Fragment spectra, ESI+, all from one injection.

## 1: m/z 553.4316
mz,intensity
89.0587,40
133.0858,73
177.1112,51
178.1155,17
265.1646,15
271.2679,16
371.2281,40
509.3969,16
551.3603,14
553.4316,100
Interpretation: Fragments with one fitting formula: 133.0858 C6H13O3+, 89.0587 C4H9O2+. Possible markers: 133.0858 (polyethylene glycol unit), 89.0587 (polyethylene glycol unit). Retention 6.6 min.

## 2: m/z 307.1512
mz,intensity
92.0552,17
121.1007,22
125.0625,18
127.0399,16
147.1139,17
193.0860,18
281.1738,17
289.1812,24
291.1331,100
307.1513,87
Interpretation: Ion formula probably C15H24NaO5+. This ion alone may not settle the call. Much of the strong signal is not assigned to this ion. Retention 3.3 min.

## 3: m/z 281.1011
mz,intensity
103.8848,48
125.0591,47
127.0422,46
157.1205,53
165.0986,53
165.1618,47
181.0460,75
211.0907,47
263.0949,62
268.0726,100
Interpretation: Ion formula probably C14H17O6+. This scan alone may not settle the call. Much of the strong signal is not assigned to this ion. Retention 2.2 min.

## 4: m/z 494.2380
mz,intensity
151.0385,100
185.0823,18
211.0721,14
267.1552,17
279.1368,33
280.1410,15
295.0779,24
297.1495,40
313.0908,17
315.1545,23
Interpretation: Ion formula probably C25H36NO9+. This scan alone may not settle the call. (p = 0.78). Retention 3.4 min.
Annotated peaks: 313.0908: C14H17O8+ (loss of C11H19NO); 297.1495: C22H19N+•; 185.0823: C12H11NO+•; 151.0385: C8H7O3+

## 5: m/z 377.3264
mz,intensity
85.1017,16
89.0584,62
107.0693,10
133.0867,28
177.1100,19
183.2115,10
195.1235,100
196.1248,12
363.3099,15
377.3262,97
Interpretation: Ion formula C21H45O5+; adduct and structure open. This scan alone may not settle the call. Retention 6.8 min.

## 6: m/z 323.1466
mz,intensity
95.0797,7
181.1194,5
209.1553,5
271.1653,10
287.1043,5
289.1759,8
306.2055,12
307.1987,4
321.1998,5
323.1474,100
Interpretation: Ion formula probably C15H24NaO6+. This ion alone may not settle the call. Retention 3.5 min.

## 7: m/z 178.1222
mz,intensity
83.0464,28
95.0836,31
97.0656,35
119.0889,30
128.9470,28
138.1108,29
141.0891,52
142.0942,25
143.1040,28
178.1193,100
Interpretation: Unassigned. Retention 1.3 min.

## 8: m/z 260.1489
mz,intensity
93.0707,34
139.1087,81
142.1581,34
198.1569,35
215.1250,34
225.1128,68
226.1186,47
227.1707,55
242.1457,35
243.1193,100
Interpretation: Ion formula probably C12H22NO5+. Much of the strong signal is not assigned to this ion. Retention 3.6 min.

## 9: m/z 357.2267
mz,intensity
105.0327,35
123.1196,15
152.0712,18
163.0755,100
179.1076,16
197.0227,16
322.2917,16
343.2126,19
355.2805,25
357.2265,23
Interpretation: Ion formula probably C19H33O6+. Much of the strong signal is not assigned to this ion. Retention 5.3 min.

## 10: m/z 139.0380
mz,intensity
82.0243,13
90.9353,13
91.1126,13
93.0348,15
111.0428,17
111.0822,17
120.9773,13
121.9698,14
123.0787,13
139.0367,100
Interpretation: Mass differences fit CO to 111.0428. Retention 1.4 min.

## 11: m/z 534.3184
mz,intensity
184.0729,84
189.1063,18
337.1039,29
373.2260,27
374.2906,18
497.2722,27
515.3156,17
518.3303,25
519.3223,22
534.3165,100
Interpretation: Ion formula probably C26H49NO8P+. Retention 4.9 min.

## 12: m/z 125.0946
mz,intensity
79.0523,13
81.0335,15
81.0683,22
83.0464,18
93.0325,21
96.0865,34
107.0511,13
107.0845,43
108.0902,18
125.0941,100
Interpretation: Mass differences fit H2O to 107.0845, C3H6 to 83.0464, C2H6O to 79.0523. Fragments with one fitting formula: 107.0845 C8H11+, 81.0335 C5H5O+. Retention 2.5 min.

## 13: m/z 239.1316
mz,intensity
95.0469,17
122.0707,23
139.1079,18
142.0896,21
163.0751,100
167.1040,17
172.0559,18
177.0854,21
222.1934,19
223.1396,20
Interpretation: No confident match or formula. Retention 1.9 min.

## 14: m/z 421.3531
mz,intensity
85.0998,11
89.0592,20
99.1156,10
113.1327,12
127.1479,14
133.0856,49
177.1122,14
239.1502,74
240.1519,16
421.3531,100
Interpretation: Ion C23H49O6+, likely [M+H]+ of C23H48O6; structure open. This scan alone may not settle the call. (p = 0.86). Retention 6.7 min.
Annotated peaks: 421.3531: precursor; 127.1479: C9H19+; 113.1327: C8H17+; 99.1156: C7H15+
Candidates for C23H48O6 [M+H]+, with the chance of each: 0.40 2-[2-[2-[2-(2-tridecoxyethoxy)ethoxy]ethoxy]ethoxy]ethanol, CCCCCCCCCCCCCOCCOCCOCCOCCOCCO; 0.04 CCCCCCCOCCOCCOCCOCCOCCOCCCCCC; 0.56 none of these

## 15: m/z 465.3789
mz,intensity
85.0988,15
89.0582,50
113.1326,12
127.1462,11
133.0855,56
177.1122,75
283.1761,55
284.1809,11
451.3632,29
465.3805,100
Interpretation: Fragments with one fitting formula: 113.1326 C8H17+. Retention 6.7 min.

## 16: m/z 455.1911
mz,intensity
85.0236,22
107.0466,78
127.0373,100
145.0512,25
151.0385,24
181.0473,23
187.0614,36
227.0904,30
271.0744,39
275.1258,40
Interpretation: Mass differences fit C6H12O6 to 275.1258. Retention 3.0 min.

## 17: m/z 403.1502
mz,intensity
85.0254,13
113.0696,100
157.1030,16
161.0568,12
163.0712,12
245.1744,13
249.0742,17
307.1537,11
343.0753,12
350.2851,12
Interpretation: Not annotated. Retention 2.9 min.

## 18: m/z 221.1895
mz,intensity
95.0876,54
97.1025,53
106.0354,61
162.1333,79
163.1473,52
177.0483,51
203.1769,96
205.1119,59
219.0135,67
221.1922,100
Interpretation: Mass differences fit H2O to 203.1769. Fragments with one fitting formula: 163.1473 C12H19+. Retention 5.6 min.

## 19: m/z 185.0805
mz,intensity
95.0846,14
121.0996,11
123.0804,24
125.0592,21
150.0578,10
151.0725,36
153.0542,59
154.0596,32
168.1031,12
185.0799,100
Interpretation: Ion formula C9H13O4+; adduct and structure open. May be an in-source fragment. Retention 2.3 min.

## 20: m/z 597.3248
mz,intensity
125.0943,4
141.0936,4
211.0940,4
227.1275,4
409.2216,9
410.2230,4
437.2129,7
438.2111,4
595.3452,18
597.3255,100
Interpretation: Ion formula probably C29H50NaO11+. This ion alone may not settle the call. Retention 5.2 min.

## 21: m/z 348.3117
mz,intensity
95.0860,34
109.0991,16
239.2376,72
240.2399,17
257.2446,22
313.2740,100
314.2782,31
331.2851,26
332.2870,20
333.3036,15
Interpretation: A weak lead: MG 16:0, C19H38O4, [M+NH4]+. Retention 7.3 min.

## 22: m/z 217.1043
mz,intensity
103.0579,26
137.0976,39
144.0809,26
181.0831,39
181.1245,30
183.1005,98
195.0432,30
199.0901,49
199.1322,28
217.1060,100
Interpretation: Mass differences fit 2 H2O to 181.0831. Retention 1.8 min.

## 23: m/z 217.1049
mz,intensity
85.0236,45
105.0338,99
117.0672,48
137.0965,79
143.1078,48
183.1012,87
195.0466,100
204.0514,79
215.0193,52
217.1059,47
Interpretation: Not annotated. Retention 1.2 min.

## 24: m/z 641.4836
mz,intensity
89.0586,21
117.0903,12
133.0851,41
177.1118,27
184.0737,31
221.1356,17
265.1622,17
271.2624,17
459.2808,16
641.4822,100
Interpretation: Fragments with one fitting formula: 89.0586 C4H9O2+. Possible markers: 89.0586 (polyethylene glycol unit). Retention 6.7 min.

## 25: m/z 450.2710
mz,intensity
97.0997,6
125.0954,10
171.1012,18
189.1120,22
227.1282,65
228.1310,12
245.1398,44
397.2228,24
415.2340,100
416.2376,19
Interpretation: Ion formula C21H40NO9+; adduct and structure open. Class: Glycerolipids. (p = 1.00). Retention 4.4 min.
Annotated peaks: 397.2228: C21H33O7+ (loss of 2 H2O + NH3); 245.1398: C15H19NO2+•; 227.1282: C12H19O4+; 189.1120: C9H17O4+; 171.1012: C9H15O3+; 125.0954: C8H13O+

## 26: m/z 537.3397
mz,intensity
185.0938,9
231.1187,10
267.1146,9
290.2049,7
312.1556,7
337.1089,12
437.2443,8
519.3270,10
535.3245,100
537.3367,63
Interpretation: Mass differences fit H2O to 519.3270. Retention 4.4 min.

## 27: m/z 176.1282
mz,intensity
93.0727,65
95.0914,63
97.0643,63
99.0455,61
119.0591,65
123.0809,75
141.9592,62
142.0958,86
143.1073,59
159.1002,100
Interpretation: Ion formula C8H18NO3+; adduct and structure open. Much of the strong signal is not assigned to this ion. Retention 1.6 min.

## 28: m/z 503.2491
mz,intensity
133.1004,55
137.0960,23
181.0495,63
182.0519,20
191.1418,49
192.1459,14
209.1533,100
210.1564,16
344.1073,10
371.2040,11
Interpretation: Ion C24H39O11+, likely [M+H]+ of C24H38O11; structure open. Class: Fatty Acyls. (p = 0.92). Retention 2.9 min.
Annotated peaks: 371.2040: C19H31O7+ (loss of C5H8O4); 344.1073: C15H20O9+•; 209.1533: C13H21O2+; 191.1418: C13H19O+; 181.0495: C9H9O4+; 137.0960: C9H13O+; 133.1004: C10H13+
Candidates for C24H38O11 [M+H]+, with the chance of each: 0.16 CC1=C(C=CC(C)OC2OC(COC3OCC(O)C(O)C3O)C(O)C(O)C2O)C(C)(C)CC(=O)C1; 0.84 none of these

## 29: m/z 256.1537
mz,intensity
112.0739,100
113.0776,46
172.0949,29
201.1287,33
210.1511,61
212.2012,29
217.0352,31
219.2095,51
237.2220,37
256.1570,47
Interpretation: Unassigned. Retention 3.7 min.

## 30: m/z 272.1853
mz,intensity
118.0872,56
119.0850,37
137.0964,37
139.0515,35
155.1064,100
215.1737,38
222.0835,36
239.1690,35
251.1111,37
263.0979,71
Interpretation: Ion formula probably C14H26NO4+. Much of the strong signal is not assigned to this ion. Retention 4.2 min.

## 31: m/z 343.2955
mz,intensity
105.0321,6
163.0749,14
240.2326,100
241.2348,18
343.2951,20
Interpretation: Tentative formulas, best first: C19H39N2O3+ (score 0.53, explains 49%). If C19H39N2O3+: assigned ions: 240.2326 C15H30NO+, 163.0749 C10H11O2+, 105.0321 C7H5O+. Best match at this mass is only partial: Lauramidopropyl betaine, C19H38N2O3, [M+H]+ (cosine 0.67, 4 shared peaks). Retention 4.8 min.

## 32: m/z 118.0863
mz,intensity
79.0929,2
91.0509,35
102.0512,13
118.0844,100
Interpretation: Ion formula C5H12NO2+; adduct and structure open. Retention 2.9 min.

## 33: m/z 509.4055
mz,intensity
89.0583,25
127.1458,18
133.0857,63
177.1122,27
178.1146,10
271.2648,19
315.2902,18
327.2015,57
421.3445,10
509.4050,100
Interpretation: Ion formula probably C27H57O8+. This spectrum alone may not be enough to confirm it. (p = 0.55). Retention 6.7 min.
Annotated peaks: 509.4050: precursor; 327.2015: C14H31O8+ (loss of C13H26)
Candidates for C27H56O8 [M+H]+, with the chance of each: 0.12 CCCCCCCCCCCCCOCCOCCOCCOCCOCCOCCOCCO; 0.05 CC(C)CCCCCCCCCCOCCOCCOCCOCCOCCOCCOCCO; 0.83 none of these

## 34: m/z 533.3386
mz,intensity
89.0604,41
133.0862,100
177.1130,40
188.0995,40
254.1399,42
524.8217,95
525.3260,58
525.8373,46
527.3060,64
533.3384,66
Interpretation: Fragments with one fitting formula: 133.0862 C6H13O3+. Possible markers: 133.0862 (polyethylene glycol unit). Retention 3.6 min.

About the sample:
Sample origin: Homo sapiens
Instrument: maXis
Preparation in this study: Swab samples analyzed by LC-MS on a C18 column in positive mode, maXis instrument.
Sample: material: skin swab, hand; method: C18 column, positive mode, maXis
Dataset: Surferbiome London
MassIVE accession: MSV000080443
